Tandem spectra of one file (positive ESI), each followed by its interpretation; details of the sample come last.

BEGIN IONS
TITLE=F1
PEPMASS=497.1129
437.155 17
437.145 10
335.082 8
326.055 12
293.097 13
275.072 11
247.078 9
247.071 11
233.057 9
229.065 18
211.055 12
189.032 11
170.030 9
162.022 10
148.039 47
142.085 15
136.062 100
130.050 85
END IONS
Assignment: By mass alone: 136.062 C5H6N5+, 130.050 C5H8NO3+. Often a marker: 136.062 (protonated adenine); isomers are possible. The spectrum may be mixed. Retention 297 s. Energy setting: 15.

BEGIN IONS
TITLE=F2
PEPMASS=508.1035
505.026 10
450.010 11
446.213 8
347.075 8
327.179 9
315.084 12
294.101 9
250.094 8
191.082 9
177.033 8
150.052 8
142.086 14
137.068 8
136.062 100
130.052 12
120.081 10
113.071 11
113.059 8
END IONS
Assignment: By mass alone: 120.081 C8H10N+, 113.071 C5H9N2O+. The spectrum may be mixed. Retention 299 s. Energy setting: 15.

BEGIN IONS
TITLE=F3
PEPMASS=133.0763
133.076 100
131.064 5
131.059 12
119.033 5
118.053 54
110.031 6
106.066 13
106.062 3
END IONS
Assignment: Ion C8H9N2+, likely [M+H]+ of C8H8N2; structure open. Retention 302 s. Energy setting: 15.
Structure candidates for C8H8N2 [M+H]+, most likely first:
- 5-Methylbenzimidazole, Cc1ccc2nc[nH]c2c1 (16%)
- not listed (84%)
Peaks:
- m/z 133.076 precursor
- m/z 118.053 C7H6N2+•
- m/z 106.066 C7H8N+ (loss of HCN)

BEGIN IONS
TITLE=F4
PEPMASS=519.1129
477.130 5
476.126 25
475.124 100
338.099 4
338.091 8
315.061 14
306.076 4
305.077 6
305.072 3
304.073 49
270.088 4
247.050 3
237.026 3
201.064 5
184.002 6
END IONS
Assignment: Reads as iron adduct ion (FeC18H29N3O11+). Retention 306 s. Energy setting: 15.

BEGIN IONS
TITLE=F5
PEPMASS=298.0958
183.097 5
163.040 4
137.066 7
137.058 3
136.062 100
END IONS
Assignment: No confident match or formula. Retention 325 s. Energy setting: 15.

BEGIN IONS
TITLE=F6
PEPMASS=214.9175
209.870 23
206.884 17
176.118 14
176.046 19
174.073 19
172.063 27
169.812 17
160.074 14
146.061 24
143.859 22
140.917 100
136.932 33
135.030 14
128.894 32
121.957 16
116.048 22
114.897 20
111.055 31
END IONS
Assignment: Not annotated. Retention 345 s. Energy setting: 15.

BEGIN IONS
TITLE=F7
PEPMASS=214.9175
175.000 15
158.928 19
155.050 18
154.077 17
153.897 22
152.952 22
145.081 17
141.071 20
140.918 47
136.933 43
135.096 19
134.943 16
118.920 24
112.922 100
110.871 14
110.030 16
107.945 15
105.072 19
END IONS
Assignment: Mass differences fit C2H2O3 to 140.918. Retention 360 s. Energy setting: 15.

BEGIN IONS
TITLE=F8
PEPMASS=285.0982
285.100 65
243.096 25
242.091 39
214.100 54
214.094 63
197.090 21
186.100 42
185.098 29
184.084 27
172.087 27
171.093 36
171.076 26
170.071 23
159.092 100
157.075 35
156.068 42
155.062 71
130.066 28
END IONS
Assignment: By mass alone: 172.087 C10H10N3+, 171.093 C11H11N2+, 171.076 C7H11N2O3+, 170.071 C10H8N3+, 159.092 C10H11N2+, 130.066 C9H8N+. Often a marker: 159.092 (tryptophan immonium), 130.066 (indole methylene); isomers are possible. Retention 361 s. Energy setting: 15.

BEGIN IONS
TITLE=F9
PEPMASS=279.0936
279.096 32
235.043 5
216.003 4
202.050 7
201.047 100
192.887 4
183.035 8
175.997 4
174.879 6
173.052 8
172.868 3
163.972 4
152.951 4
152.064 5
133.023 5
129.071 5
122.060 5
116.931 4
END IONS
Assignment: Tentatively Triphenylphosphine oxide, O=P(c1ccccc1)(c1ccccc1)c1ccccc1 (C18H15OP, [M+H]+). Retention 363 s. Energy setting: 15.
Structure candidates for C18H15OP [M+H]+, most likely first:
- Triphenylphosphine oxide, O=P(c1ccccc1)(c1ccccc1)c1ccccc1 (58%)
- not listed (42%)
Peaks:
- m/z 279.096 precursor
- m/z 201.047 C12H10OP+ (loss of C6H6)

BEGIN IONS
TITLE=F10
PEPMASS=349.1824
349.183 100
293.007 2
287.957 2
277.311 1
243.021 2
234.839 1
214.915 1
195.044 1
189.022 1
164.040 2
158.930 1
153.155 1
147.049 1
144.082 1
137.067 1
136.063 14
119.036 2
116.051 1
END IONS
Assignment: Unassigned. Retention 365 s. Energy setting: 15.

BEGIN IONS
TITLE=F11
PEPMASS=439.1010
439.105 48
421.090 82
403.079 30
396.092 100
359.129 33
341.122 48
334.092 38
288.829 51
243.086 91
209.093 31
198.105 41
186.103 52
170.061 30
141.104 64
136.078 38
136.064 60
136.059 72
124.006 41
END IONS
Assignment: Unassigned. The spectrum may be mixed. Retention 366 s. Energy setting: 15.

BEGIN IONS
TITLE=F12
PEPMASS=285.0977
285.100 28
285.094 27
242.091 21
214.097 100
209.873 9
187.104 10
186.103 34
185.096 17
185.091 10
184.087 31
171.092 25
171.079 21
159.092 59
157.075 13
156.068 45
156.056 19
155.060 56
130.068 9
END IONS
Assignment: Mass differences fit C5H7NO3 to 156.056. Ranked ion formulas (unconfirmed): C14H13N4O3+ (score 0.68, explains 69%). If right, neutral C14H12N4O3, [M+H]+. Under C14H13N4O3+: assigned ions: 214.097 C12H12N3O+, 186.103 C11H12N3+, 184.087 C11H10N3+, 171.092 C11H11N2+, 159.092 C10H11N2+, 156.056 C9H6N3+, 155.060 C10H7N2+. Retention 377 s. Energy setting: 15.

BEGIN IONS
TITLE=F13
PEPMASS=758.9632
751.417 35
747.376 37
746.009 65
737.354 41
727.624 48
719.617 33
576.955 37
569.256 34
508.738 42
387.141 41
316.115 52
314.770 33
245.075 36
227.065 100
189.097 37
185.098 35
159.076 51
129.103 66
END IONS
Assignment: By mass alone: 159.076 C6H11N2O3+, 129.103 C6H13N2O+. The spectrum may be mixed. Retention 407 s. Energy setting: 15.

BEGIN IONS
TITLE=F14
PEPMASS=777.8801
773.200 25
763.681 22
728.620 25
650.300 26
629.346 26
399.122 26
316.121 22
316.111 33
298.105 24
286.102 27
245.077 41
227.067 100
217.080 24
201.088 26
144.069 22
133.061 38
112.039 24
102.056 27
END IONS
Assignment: Likely multiply charged ion. This ion alone may not settle the call. The spectrum may be mixed. Retention 412 s. Energy setting: 15.

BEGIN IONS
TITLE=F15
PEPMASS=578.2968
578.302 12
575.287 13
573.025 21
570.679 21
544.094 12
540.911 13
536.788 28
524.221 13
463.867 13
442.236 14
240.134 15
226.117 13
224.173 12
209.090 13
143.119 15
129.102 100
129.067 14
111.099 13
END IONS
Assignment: By mass alone: 143.119 C7H15N2O+. The spectrum may be mixed. Retention 466 s. Energy setting: 15.

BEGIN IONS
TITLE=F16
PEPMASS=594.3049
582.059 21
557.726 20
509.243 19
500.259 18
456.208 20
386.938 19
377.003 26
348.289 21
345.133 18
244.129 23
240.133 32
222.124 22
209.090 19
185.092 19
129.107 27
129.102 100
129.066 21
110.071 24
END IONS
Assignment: By mass alone: 129.066 C5H9N2O2+, 110.071 C5H8N3+. Often a marker: 110.071 (histidine immonium); isomers are possible. The spectrum may be mixed. Retention 467 s. Energy setting: 15.

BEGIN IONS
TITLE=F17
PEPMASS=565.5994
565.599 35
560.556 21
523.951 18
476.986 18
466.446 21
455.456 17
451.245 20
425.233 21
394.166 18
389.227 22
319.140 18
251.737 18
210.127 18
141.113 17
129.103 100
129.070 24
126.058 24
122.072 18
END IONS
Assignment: Likely multiply charged ion. This ion alone may not settle the call. The spectrum may be mixed. Retention 482 s. Energy setting: 15.

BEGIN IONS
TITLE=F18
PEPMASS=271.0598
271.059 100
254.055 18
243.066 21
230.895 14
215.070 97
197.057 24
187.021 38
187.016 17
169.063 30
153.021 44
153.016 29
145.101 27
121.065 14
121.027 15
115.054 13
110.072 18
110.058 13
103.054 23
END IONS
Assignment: Mass differences fit CO to 243.066. By mass alone: 121.065 C8H9O+, 115.054 C9H7+, 103.054 C8H7+. Retention 497 s. Energy setting: 15.

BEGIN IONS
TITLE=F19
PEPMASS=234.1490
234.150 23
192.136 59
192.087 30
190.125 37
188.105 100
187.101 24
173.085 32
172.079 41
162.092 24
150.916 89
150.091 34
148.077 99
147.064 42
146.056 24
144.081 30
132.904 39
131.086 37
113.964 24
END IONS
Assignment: The ion is C14H20NO2+. This scan alone may not settle the call. Much of the strong signal is not assigned to this ion. Retention 548 s. Energy setting: 15.

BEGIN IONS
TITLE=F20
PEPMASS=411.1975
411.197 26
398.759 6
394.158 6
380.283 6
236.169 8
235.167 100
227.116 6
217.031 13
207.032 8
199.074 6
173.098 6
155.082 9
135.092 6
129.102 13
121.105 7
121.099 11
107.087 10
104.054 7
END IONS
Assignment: Mass differences fit C6H8O6 to 235.167. By mass alone: 135.092 C8H11N2+. Retention 552 s. Energy setting: 15.

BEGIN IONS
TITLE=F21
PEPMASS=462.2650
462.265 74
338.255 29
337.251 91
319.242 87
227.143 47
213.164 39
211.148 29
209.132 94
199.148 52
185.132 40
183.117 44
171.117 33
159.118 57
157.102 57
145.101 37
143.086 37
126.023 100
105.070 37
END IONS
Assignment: By mass alone: 171.117 C13H15+, 159.118 C12H15+, 157.102 C12H13+, 145.101 C11H13+, 143.086 C11H11+, 105.070 C8H9+. Retention 604 s. Energy setting: 15.

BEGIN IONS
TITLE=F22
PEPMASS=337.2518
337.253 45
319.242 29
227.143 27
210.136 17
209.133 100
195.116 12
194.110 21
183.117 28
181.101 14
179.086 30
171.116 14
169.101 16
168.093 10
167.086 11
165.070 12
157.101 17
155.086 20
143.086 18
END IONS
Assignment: Reads as calcium adduct ion (CaC18H37N2O+). Retention 652 s. Energy setting: 15.

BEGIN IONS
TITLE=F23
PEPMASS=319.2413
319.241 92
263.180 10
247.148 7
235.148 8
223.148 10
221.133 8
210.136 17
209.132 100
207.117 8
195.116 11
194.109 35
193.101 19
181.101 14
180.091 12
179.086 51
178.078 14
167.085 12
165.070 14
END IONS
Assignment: Ranked ion formulas (unconfirmed): C24H31+ (score 0.86, explains 72%). Under C24H31+: fragments: 263.180 C20H23+, 247.148 C19H19+, 223.148 C17H19+, 221.133 C17H17+, 209.132 C16H17+, 207.117 C16H15+, 193.101 C15H13+, 181.101 C14H13+, 179.086 C14H11+, 167.085 C13H11+, 165.070 C13H9+. Retention 653 s. Energy setting: 15.

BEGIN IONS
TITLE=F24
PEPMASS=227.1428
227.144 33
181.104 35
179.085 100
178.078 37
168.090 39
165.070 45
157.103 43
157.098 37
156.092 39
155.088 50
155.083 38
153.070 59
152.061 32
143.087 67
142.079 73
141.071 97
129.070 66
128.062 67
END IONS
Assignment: Ion formula probably C16H19O+. The call may need more than this one scan. Retention 655 s. Energy setting: 15.

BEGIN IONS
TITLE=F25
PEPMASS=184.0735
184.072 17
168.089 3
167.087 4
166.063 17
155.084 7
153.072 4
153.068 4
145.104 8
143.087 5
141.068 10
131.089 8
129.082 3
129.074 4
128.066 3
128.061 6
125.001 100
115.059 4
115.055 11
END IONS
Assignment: Ion formula probably C5H15NO4P+. Retention 783 s. Energy setting: 15.
Peaks:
- m/z 184.072 precursor
- m/z 166.063 C5H13NO3P+ (loss of H2O)
- m/z 141.068 C4H14O3P+ (loss of HNCO)
- m/z 125.001 C2H6O4P+ (loss of C3H9N)

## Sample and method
Mass spectrometer: Waters SYNAPT G2-S
